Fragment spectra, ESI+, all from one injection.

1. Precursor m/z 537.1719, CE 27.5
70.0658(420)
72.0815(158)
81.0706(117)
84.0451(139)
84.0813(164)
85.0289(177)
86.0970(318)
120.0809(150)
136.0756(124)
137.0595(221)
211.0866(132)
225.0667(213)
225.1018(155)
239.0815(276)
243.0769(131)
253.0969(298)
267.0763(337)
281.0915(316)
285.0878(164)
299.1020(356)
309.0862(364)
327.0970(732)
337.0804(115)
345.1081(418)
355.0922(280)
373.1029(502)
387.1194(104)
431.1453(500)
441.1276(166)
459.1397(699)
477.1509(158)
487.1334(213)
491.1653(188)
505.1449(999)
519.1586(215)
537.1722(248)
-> Neutral losses: C2H4O2 to 477.1509. Small ions: 136.0756 C8H10NO+, 120.0809 C8H10N+, 85.0289 C4H5O2+. No confident formula. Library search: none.

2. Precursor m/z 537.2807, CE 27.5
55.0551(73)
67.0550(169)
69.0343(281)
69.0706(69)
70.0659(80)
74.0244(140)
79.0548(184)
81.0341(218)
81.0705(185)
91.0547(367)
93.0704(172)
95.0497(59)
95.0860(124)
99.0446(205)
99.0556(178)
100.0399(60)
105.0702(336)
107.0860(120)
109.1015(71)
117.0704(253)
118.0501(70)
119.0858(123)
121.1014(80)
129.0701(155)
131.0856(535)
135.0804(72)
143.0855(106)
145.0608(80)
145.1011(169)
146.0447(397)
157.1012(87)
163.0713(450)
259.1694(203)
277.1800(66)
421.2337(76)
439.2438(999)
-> Small ions: 157.1012 C12H13+, 146.0447 C5H8NO4+, 145.1011 C11H13+, 145.0608 C5H9N2O3+, 143.0855 C11H11+, 135.0804 C9H11O+, 131.0856 C10H11+, 129.0701 C10H9+, 121.1014 C9H13+, 119.0858 C9H11+, 118.0501 C4H8NO3+, 117.0704 C9H9+, 109.1015 C8H13+, 107.0860 C8H11+, 105.0702 C8H9+, 99.0556 C4H7N2O+, 95.0860 C7H11+, 93.0704 C7H9+, 91.0547 C7H7+. Tentative formulas, best first: C27H41N2O9+ (score 0.46, explains 70%). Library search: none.

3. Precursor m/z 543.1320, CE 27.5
124.9496(7)
152.8699(8)
363.0700(34) C15H16NaO9+
381.0793(258) C15H18NaO10+
543.1322(999) C21H28NaO15+ precursor
-> C21H28NaO15+; most likely C21H28O15 as [M+Na]+. No structure assigned. Estimated probability 0.70.

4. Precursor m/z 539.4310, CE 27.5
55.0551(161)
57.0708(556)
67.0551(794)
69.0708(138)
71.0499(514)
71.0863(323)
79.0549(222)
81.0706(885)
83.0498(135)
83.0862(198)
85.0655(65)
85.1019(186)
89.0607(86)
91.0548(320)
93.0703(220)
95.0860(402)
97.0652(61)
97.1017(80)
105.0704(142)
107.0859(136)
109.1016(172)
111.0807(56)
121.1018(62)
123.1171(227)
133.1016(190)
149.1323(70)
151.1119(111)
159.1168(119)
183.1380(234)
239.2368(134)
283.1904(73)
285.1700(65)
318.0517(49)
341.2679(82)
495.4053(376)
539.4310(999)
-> Small ions: 159.1168 C12H15+, 151.1119 C10H15O+, 149.1323 C11H17+, 133.1016 C10H13+, 123.1171 C9H15+, 111.0807 C7H11O+, 109.1016 C8H13+, 107.0859 C8H11+, 105.0704 C8H9+, 97.1017 C7H13+, 97.0652 C6H9O+, 95.0860 C7H11+, 93.0703 C7H9+, 91.0548 C7H7+. No confident formula. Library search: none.

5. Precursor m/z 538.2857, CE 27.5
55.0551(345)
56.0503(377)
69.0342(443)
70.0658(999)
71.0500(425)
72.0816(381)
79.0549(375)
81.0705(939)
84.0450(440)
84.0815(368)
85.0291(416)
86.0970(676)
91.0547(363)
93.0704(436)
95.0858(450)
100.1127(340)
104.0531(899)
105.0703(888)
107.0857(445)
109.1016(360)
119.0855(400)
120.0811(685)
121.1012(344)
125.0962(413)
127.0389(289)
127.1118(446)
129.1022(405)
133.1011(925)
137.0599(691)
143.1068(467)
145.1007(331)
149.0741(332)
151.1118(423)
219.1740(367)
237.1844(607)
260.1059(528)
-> Small ions: 151.1118 C10H15O+, 143.1068 C8H15O2+, 137.0599 C8H9O2+, 133.1011 C10H13+, 129.1022 C6H13N2O+, 127.1118 C8H15O+, 127.0389 C6H7O3+, 125.0962 C8H13O+, 121.1012 C9H13+, 120.0811 C8H10N+, 119.0855 C9H11+, 109.1016 C8H13+, 107.0857 C8H11+, 105.0703 C8H9+, 95.0858 C7H11+, 93.0704 C7H9+, 91.0547 C7H7+. No confident formula. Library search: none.

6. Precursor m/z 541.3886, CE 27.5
53.0394(77) C4H5+
55.0551(240) C4H7+
65.0393(52) C5H5+
67.0550(791) C5H7+
69.0706(206) C5H9+
79.0549(999) C6H7+
81.0339(85) C5H5O+
81.0706(733) C6H9+
83.0498(113) C5H7O+
83.0859(95) C6H11+
91.0548(699) C7H7+
93.0704(865) C7H9+
95.0497(248) C6H7O+
95.0861(499) C7H11+
97.0654(56) C6H9O+
97.1018(50) C7H13+
105.0703(447) C8H9+
107.0859(295) C8H11+
109.0652(58) C7H9O+
109.1016(138) C8H13+
117.0700(154) C9H9+
119.0857(310) C9H11+
121.1013(186) C9H13+
123.0807(63) C8H11O+
129.0702(132) C10H9+
131.0853(105) C10H11+
133.1015(132) C10H13+
135.1169(121) C10H15+
143.0857(105) C11H11+
145.1012(157) C11H13+
147.1169(258) C11H15+
159.1169(68) C12H15+
161.1325(140) C12H17+
171.1168(210) C13H15+
189.1268(106) C13H17O+
207.1381(250) C13H19O2+
-> Ion formula probably C34H53O5+.

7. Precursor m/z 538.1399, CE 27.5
53.0394(43) C4H5+
55.0551(52) C4H7+
57.0343(40) C3H5O+
61.0293(63) C2H5O2+
69.0342(215) C4H5O+
81.0342(221) C5H5O+
81.0703(63) C6H9+
84.0450(999) C4H6NO+
85.0290(450) C4H5O2+
87.0083(159) C3H3O3+
93.0704(53) C7H9+
97.0289(127) C5H5O2+
99.0446(75) C5H7O2+
100.1125(50) C6H14N+
103.0394(82) C4H7O3+
105.0187(76) C3H5O4+
109.0287(201) C6H5O2+
126.0551(471) C6H8NO2+
127.0392(264) C6H7O3+
129.0182(69) C5H5O4+
145.0495(68) C6H9O4+
147.0289(53) C5H7O5+
149.1324(64) C11H17+
159.0286(68) C6H7O5+
168.0654(118) C8H10NO3+
182.1541(76) C11H20NO+
184.1696(49) C11H22NO+
186.0762(91) C8H12NO4+
210.1482(78) C12H20NO2+
231.0499(41) C9H11O7+
246.0972(60) C10H16NO6+
272.0762(167) C11H14NO7+
290.0868(576) C11H16NO8+
294.2054(58)
520.3753(72)
538.1390(123) C20H28NO16+ precursor
-> Ion formula probably C20H28NO16+. Estimated probability 0.75.

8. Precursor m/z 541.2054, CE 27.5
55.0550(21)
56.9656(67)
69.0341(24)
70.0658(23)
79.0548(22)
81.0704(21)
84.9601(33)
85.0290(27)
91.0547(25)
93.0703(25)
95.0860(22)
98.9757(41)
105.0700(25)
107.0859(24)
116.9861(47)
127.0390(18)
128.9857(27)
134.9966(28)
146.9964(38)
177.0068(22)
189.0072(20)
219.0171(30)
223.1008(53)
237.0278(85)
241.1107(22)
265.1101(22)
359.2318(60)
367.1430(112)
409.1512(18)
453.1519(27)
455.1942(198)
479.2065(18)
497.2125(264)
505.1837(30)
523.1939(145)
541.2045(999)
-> Small ions: 127.0390 C6H7O3+, 107.0859 C8H11+, 105.0700 C8H9+, 95.0860 C7H11+, 93.0703 C7H9+, 91.0547 C7H7+, 81.0704 C6H9+, 79.0548 C6H7+. No confident formula. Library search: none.

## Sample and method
Species named by the depositors: Hemerocallis fulva
Mass spectrometer: Q Exactive
Project: Reference metabolome of Hemerocallis fulva, several tissues, redundant spectra removed
